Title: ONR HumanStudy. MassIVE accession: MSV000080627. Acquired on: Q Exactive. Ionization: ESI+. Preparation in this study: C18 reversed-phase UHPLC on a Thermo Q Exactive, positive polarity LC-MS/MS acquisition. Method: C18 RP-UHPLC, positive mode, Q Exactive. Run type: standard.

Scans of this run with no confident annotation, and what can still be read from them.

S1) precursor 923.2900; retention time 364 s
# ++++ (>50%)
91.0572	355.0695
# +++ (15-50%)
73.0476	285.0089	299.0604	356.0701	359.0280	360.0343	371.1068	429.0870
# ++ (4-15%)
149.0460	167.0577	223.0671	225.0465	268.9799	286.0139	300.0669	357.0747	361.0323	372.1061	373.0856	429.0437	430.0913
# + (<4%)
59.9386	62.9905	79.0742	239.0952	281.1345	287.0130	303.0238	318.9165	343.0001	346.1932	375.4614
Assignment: Reads as siloxane background ion.

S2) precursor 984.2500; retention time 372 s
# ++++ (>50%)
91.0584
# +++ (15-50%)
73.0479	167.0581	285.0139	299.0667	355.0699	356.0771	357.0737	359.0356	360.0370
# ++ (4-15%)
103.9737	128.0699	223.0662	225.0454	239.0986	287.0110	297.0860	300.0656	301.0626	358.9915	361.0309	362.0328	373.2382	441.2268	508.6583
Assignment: Reads as siloxane background ion.

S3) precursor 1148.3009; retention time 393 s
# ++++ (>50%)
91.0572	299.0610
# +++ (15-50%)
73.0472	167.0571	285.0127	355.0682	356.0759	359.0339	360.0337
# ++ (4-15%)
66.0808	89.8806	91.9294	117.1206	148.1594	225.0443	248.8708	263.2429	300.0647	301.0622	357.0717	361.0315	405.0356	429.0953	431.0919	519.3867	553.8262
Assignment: Reads as siloxane background ion.

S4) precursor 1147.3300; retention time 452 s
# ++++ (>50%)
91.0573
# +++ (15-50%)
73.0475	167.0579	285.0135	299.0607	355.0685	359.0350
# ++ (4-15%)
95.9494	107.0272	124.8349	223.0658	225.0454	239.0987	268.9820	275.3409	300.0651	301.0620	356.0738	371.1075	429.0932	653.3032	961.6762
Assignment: Reads as siloxane background ion.

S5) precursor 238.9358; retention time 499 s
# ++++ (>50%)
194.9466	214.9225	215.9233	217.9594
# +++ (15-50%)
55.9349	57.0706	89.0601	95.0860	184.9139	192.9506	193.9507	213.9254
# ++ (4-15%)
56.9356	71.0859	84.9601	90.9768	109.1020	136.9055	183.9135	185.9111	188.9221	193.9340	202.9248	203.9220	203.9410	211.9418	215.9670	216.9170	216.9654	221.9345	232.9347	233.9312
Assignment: Reads as inorganic or metal-containing ion.
